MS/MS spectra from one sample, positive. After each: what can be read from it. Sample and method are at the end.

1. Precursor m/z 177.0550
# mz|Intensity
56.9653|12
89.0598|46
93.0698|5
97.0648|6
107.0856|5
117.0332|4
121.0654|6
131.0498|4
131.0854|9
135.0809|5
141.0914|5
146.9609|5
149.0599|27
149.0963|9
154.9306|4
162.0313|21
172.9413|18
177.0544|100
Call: Ion formula C10H9O3+; adduct and structure open. Observed at 0.7 min.

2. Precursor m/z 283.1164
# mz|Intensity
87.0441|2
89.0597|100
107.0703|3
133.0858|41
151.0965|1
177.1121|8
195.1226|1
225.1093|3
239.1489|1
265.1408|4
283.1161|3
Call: By mass alone: 133.0858 C6H13O3+, 89.0597 C4H9O2+. Ranked ion formulas (unconfirmed): C14H19O6+, score 0.40. Observed at 1.4 min.

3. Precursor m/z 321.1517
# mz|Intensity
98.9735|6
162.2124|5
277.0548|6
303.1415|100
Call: Ion formula probably C12H26NaO8+. Confidence 0.76. Observed at 1.5 min.
Peaks:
m/z 303.1415 C12H24NaO7+ (loss of H2O)

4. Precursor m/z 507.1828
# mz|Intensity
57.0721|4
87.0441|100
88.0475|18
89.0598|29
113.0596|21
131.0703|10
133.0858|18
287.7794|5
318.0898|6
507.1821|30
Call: By mass alone: 133.0858 C6H13O3+, 131.0703 C6H11O3+, 113.0596 C6H9O2+, 89.0598 C4H9O2+, 87.0441 C4H7O2+. Ranked ion formulas (unconfirmed): C20H31N2O13+, score 0.32. Observed at 2.6 min.

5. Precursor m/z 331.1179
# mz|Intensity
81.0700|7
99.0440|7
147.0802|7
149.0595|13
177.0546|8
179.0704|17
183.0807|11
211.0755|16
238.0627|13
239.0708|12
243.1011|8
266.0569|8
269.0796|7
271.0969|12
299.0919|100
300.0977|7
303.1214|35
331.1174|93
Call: C18H19O6+; most likely C18H18O6 as [M+H]+. No structure assigned. Confidence 0.74. Observed at 3.6 min.
Peaks:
m/z 331.1174 C18H19O6+ (precursor)
m/z 299.0919 C17H15O5+ (loss of CH4O)
m/z 271.0969 C16H15O4+ (loss of C2H4O2)
m/z 243.1011 C15H15O3+ (loss of C3H4O3)
m/z 239.0708 C15H11O3+ (loss of C3H8O3)
m/z 238.0627 C15H10O3+•
m/z 211.0755 C14H11O2+
m/z 183.0807 C13H11O+
m/z 179.0704 C10H11O3+
m/z 177.0546 C10H9O3+
m/z 149.0595 C9H9O2+
m/z 147.0802 C10H11O+
m/z 99.0440 C5H7O2+
m/z 81.0700 C6H9+

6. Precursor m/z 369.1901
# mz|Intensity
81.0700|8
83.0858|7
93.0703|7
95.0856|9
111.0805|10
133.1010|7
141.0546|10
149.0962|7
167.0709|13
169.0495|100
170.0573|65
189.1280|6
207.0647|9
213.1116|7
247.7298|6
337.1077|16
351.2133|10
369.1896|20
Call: Ion formula probably C19H29O7+. Confidence 0.52. Observed at 3.6 min.
Peaks:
m/z 369.1896 C19H29O7+ (precursor)
m/z 213.1116 C11H17O4+
m/z 207.0647 C11H11O4+
m/z 189.1280 C13H17O+
m/z 170.0573 C8H10O4+•
m/z 169.0495 C8H9O4+
m/z 167.0709 C9H11O3+
m/z 149.0962 C10H13O+
m/z 141.0546 C7H9O3+
m/z 133.1010 C10H13+
m/z 111.0805 C7H11O+
m/z 95.0856 C7H11+
m/z 93.0703 C7H9+
m/z 83.0858 C6H11+
m/z 81.0700 C6H9+

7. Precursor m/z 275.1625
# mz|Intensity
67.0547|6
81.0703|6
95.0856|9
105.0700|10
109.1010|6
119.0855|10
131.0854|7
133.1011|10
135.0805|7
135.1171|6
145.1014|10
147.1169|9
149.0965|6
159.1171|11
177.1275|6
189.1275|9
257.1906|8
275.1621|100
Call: Ion formula probably C15H24NaO3+. Confidence 0.78. Observed at 3.7 min.
Peaks:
m/z 275.1621 C15H24NaO3+ (precursor)
m/z 189.1275 C13H17O+ (loss of C2H7NaO2)
m/z 177.1275 C12H17O+ (loss of C3H7NaO2)
m/z 159.1171 C12H15+
m/z 149.0965 C10H13O+
m/z 147.1169 C11H15+
m/z 145.1014 C11H13+
m/z 135.1171 C10H15+
m/z 135.0805 C9H11O+
m/z 133.1011 C10H13+
m/z 131.0854 C10H11+
m/z 119.0855 C9H11+
m/z 109.1010 C8H13+
m/z 105.0700 C8H9+
m/z 95.0856 C7H11+
m/z 81.0703 C6H9+
m/z 67.0547 C5H7+

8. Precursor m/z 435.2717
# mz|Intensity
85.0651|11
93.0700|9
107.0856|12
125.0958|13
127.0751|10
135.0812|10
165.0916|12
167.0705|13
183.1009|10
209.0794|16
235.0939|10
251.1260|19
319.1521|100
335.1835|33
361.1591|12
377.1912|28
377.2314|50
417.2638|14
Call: By mass alone: 167.0705 C9H11O3+, 165.0916 C10H13O2+, 127.0751 C7H11O2+, 125.0958 C8H13O+, 107.0856 C8H11+, 93.0700 C7H9+, 85.0651 C5H9O+. Observed at 3.7 min.

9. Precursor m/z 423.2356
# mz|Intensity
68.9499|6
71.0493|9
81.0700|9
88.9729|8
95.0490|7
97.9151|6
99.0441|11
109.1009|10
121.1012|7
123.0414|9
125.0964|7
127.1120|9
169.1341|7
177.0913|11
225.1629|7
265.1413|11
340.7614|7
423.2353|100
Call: Ion formula probably C21H36NaO7+. A better scan would help confirm this. Confidence 0.74. Observed at 3.9 min.
Peaks:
m/z 423.2353 C21H36NaO7+ (precursor)
m/z 265.1413 C13H22NaO4+
m/z 225.1629 C17H21+
m/z 177.0913 C11H13O2+
m/z 127.1120 C8H15O+
m/z 125.0964 C8H13O+
m/z 123.0414 C5H8NaO2+
m/z 121.1012 C9H13+
m/z 109.1009 C8H13+
m/z 99.0441 C5H7O2+
m/z 95.0490 C6H7O+
m/z 81.0700 C6H9+
m/z 71.0493 C4H7O+

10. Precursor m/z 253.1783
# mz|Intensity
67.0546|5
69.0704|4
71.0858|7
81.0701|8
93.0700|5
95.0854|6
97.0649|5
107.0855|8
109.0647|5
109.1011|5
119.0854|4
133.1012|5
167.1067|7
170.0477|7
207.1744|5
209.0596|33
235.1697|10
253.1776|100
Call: By mass alone: 133.1012 C10H13+, 119.0854 C9H11+, 109.1011 C8H13+, 109.0647 C7H9O+, 107.0855 C8H11+, 97.0649 C6H9O+, 95.0854 C7H11+, 93.0700 C7H9+, 81.0701 C6H9+, 71.0858 C5H11+, 69.0704 C5H9+, 67.0546 C5H7+. Observed at 4.0 min.

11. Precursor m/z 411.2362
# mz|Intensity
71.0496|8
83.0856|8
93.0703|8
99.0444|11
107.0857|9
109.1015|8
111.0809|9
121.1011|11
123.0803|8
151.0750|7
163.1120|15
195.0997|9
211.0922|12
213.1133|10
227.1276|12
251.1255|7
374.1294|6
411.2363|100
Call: Ion formula probably C22H35O7+. This ion alone may not settle the call. Confidence 0.64. Observed at 4.0 min.
Peaks:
m/z 411.2363 C22H35O7+ (precursor)
m/z 227.1276 C12H19O4+
m/z 163.1120 C11H15O+
m/z 151.0750 C9H11O2+
m/z 123.0803 C8H11O+
m/z 121.1011 C9H13+
m/z 111.0809 C7H11O+
m/z 109.1015 C8H13+
m/z 107.0857 C8H11+
m/z 99.0444 C5H7O2+
m/z 93.0703 C7H9+
m/z 83.0856 C6H11+
m/z 71.0496 C4H7O+

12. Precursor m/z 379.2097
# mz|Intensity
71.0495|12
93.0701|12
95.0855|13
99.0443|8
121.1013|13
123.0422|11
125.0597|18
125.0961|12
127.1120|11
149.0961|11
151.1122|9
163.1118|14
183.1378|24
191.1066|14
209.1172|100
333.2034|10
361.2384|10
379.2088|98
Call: Ion formula probably C19H32NaO6+. This ion alone may not settle the call. Confidence 0.59. Observed at 4.1 min.
Peaks:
m/z 379.2088 C19H32NaO6+ (precursor)
m/z 333.2034 C18H30NaO4+ (loss of CH2O2)
m/z 209.1172 C12H17O3+
m/z 191.1066 C12H15O2+
m/z 183.1378 C11H19O2+
m/z 163.1118 C11H15O+
m/z 151.1122 C10H15O+
m/z 149.0961 C10H13O+
m/z 127.1120 C8H15O+
m/z 125.0961 C8H13O+
m/z 125.0597 C7H9O2+
m/z 123.0422 C5H8NaO2+
m/z 121.1013 C9H13+
m/z 99.0443 C5H7O2+
m/z 95.0855 C7H11+
m/z 93.0701 C7H9+
m/z 71.0495 C4H7O+

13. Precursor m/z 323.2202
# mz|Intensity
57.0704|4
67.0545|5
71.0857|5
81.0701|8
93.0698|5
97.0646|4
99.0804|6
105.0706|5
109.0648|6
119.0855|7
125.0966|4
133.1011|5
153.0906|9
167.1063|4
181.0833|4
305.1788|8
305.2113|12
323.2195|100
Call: By mass alone: 133.1011 C10H13+, 125.0966 C8H13O+, 119.0855 C9H11+, 109.0648 C7H9O+, 99.0804 C6H11O+, 97.0646 C6H9O+, 93.0698 C7H9+, 81.0701 C6H9+, 71.0857 C5H11+, 67.0545 C5H7+, 57.0704 C4H9+. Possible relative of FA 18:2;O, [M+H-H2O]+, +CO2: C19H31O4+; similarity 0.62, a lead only. Observed at 4.5 min.

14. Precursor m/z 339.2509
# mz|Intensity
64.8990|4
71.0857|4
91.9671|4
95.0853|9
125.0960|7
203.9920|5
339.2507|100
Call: [M+Na]+ of C18H36O4; a weak lead is 9,10-Dihydroxystearic acid, CCCCCCCCC(O)C(O)CCCCCCCC(=O)O or something close to it. Confidence 0.62. Observed at 4.6 min.
Possible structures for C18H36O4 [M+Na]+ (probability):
9,10-Dihydroxystearic acid, CCCCCCCCC(O)C(O)CCCCCCCC(=O)O 62%
none of these 38%
Peaks:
m/z 339.2507 C18H36NaO4+ (precursor)
m/z 125.0960 C8H13O+
m/z 95.0853 C7H11+
m/z 71.0857 C5H11+

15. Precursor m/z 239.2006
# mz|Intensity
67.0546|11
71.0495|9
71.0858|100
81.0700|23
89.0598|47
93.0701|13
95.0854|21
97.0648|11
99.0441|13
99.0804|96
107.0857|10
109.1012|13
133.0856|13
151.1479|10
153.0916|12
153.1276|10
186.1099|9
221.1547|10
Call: C15H27O2+; most likely C15H26O2 as [M+H]+. No structure assigned. Confidence 0.73. Observed at 4.6 min.
Peaks:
m/z 153.1276 C10H17O+ (loss of C5H10O)
m/z 153.0916 C9H13O2+ (loss of C6H14)
m/z 151.1479 C11H19+ (loss of C4H8O2)
m/z 109.1012 C8H13+
m/z 107.0857 C8H11+
m/z 99.0804 C6H11O+
m/z 99.0441 C5H7O2+
m/z 97.0648 C6H9O+
m/z 95.0854 C7H11+
m/z 93.0701 C7H9+
m/z 81.0700 C6H9+
m/z 71.0858 C5H11+
m/z 71.0495 C4H7O+
m/z 67.0546 C5H7+

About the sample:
Organism or sample type: Homo sapiens
Acquired on: Q Exactive
Material: nasal cavity swab
Clinical group: Staphylococcus aureus device infection
Treatment: bacteriophage therapy with antibiotics
Time: day 17
Extract: ethanol-water (1:1)
Method: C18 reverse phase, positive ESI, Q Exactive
Project: Bacteriophage
